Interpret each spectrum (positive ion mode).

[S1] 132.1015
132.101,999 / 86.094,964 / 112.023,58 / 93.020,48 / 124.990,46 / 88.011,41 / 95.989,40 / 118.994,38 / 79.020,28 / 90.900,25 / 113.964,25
Best ion formula, uncertain: C6H14NO2+. tR 3.7 min.

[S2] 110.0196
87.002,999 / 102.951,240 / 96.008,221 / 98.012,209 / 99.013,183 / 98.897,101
Reads as magnesium adduct ion (MgC2H7O2Na+). tR 3.4 min.

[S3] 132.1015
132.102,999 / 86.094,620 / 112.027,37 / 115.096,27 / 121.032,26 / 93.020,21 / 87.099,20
Ion formula C6H14NO2+; adduct and structure open. tR 4.5 min.

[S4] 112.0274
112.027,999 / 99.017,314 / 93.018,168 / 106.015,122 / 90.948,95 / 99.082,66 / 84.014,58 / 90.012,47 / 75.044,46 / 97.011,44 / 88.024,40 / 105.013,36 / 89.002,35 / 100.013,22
Unassigned. tR 3.1 min.

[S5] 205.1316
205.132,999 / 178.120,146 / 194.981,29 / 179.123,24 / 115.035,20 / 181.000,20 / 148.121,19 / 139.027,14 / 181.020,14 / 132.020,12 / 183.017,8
Best ion formula, uncertain: C10H18N2NaO+. A better scan would help confirm this. tR 3.5 min.
Assigned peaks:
- m/z 178.120 C9H17NNaO+ (loss of HCN)
- m/z 205.132 C10H18N2NaO+ precursor

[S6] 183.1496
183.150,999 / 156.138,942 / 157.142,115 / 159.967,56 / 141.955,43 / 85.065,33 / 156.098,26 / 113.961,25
Ion C10H19N2O+, likely [M+H]+ of C10H18N2O; structure open. tR 3.5 min.
Assigned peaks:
- m/z 156.138 C9H18NO+ (loss of HCN)
- m/z 183.150 C10H19N2O+ precursor

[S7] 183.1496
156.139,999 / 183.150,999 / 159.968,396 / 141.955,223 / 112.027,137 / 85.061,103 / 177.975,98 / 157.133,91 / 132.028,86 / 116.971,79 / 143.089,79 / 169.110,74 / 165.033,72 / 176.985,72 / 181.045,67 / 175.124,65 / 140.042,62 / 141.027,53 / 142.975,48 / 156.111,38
Best ion formula, uncertain: C10H19N2O+. tR 3.5 min.
Assigned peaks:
- m/z 156.139 C9H18NO+ (loss of HCN)
- m/z 157.133 C8H17N2O+ (loss of C2H2)
- m/z 183.150 C10H19N2O+ precursor

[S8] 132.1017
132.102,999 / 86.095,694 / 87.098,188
Tentatively Leucine, CC(C)CC(N)C(=O)O or a related isomer (C6H13NO2, [M+H]+). Class: Carboxylic acids and derivatives. A better scan would help confirm this. tR 4.6 min.
Assigned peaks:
- m/z 86.095 C5H12N+ (loss of CH2O2)
- m/z 132.102 C6H14NO2+ precursor
Structure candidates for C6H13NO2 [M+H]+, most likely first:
- 0.55 Leucine, CC(C)CC(N)C(=O)O
- 0.08 Isoleucine, CCC(C)C(N)C(=O)O
- 0.37 other

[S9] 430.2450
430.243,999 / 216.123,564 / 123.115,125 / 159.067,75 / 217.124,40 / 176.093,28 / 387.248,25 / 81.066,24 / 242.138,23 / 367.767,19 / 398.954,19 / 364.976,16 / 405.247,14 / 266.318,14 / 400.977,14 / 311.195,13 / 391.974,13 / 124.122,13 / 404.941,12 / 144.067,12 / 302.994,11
Likely COC(=O)CCC(=O)OCCN1C(C)(C)CC(OC(=O)CCC(=O)OC)CC1(C)C (C21H35NO8, [M+H]+). tR 3.1 min.
Assigned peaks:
- m/z 123.115 C9H15+
- m/z 159.067 C7H11O4+ (*CCOC(=O)CCC(=O)OC)
- m/z 176.093 C7H14NO4+
- m/z 216.123 C10H18NO4+
- m/z 242.138 C12H20NO4+
- m/z 430.243 C21H36NO8+ precursor
Structure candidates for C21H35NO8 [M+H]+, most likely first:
- 0.74 COC(=O)CCC(=O)OCCN1C(C)(C)CC(OC(=O)CCC(=O)OC)CC1(C)C
- 0.26 other

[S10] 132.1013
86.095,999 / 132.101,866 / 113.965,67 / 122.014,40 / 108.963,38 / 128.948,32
Ion C6H14NO2+, likely [M+H]+ of C6H13NO2; structure open. Class: Carboxylic acids and derivatives. tR 3.9 min.
Assigned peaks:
- m/z 86.095 C5H12N+ (loss of CH2O2)
- m/z 132.101 C6H14NO2+ precursor
Structure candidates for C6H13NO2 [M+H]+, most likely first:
- 0.26 Isoleucine, CCC(C)C(N)C(=O)O
- 0.05 Leucine, CC(C)CC(N)C(=O)O
- 0.69 other

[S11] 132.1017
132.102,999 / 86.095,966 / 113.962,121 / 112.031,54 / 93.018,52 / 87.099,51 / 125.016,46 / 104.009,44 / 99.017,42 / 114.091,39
Ion C6H14NO2+, likely [M+H]+ of C6H13NO2; structure open. Class: Carboxylic acids and derivatives. A better scan would help confirm this. tR 4.3 min.
Assigned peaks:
- m/z 86.095 C5H12N+ (loss of CH2O2)
- m/z 114.091 C6H12NO+ (loss of H2O)
- m/z 132.102 C6H14NO2+ precursor
Structure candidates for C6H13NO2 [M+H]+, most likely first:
- 0.27 Isoleucine, CCC(C)C(N)C(=O)O
- 0.04 Leucine, CC(C)CC(N)C(=O)O
- 0.69 other

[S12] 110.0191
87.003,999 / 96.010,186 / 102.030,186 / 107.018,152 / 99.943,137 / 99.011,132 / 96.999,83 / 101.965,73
Reads as magnesium adduct ion (MgC2H7O2Na+). A better scan would help confirm this. tR 3.2 min.

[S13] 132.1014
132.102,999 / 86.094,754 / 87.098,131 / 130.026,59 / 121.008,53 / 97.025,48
Ion formula C6H14NO2+; adduct and structure open. tR 3.2 min.

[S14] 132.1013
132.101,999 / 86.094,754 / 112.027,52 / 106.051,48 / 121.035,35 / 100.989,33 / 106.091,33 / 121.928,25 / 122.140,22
Best ion formula, uncertain: C6H14NO2+. tR 4.0 min.

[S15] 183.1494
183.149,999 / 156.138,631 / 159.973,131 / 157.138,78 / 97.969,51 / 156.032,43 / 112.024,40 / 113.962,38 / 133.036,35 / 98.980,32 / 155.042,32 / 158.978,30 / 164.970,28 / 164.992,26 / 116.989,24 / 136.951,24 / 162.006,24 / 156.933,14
Ion C10H19N2O+, likely [M+H]+ of C10H18N2O; structure open. A better scan would help confirm this. tR 3.5 min.
Assigned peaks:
- m/z 156.138 C9H18NO+ (loss of HCN)
- m/z 183.149 C10H19N2O+ precursor

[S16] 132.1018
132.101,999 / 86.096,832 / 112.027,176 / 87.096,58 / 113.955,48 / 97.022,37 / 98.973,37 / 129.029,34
Ion C6H14NO2+, likely [M+H]+ of C6H13NO2; structure open. A better scan would help confirm this. tR 3.8 min.
Assigned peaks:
- m/z 86.096 C5H12N+ (loss of CH2O2)
- m/z 132.101 C6H14NO2+ precursor
Structure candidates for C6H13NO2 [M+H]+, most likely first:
- 0.23 Isoleucine, CCC(C)C(N)C(=O)O
- 0.04 Leucine, CC(C)CC(N)C(=O)O
- 0.73 other

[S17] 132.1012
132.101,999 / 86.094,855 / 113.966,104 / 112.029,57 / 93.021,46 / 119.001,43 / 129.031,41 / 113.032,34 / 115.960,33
Ion formula C6H14NO2+; adduct and structure open. A better scan would help confirm this. tR 4.6 min.

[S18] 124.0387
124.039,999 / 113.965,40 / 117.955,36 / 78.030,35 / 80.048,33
Best ion formula, uncertain: C6H6NO2+. tR 3.5 min.

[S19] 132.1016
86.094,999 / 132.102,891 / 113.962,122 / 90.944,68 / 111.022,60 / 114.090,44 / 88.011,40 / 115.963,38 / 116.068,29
Ion formula C6H14NO2+; adduct and structure open. A better scan would help confirm this. tR 3.3 min.

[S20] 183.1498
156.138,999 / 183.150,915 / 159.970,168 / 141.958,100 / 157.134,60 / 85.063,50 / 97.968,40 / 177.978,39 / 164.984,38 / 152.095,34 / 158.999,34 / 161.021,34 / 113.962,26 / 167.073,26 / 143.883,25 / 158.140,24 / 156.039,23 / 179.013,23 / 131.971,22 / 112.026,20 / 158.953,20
Ion C10H19N2O+, likely [M+H]+ of C10H18N2O; structure open. A better scan would help confirm this. tR 3.4 min.
Assigned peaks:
- m/z 85.063 C5H9O+ (loss of C5H10N2)
- m/z 156.138 C9H18NO+ (loss of HCN)
- m/z 157.134 C8H17N2O+ (loss of C2H2)
- m/z 183.150 C10H19N2O+ precursor

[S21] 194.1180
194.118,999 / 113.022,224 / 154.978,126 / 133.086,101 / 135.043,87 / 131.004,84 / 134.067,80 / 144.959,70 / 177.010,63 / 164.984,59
Best ion formula, uncertain: C11H16NO2+. A better scan would help confirm this. tR 4.3 min.

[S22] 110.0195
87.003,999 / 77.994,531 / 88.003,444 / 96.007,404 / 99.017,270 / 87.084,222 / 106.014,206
Reads as magnesium adduct ion (MgC2H7O2Na+). A better scan would help confirm this. tR 3.5 min.

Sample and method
Instrument: maXis
Run type: blank
Title: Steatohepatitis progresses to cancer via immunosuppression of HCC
Tags: HCC, NAFLD, NASH
MassIVE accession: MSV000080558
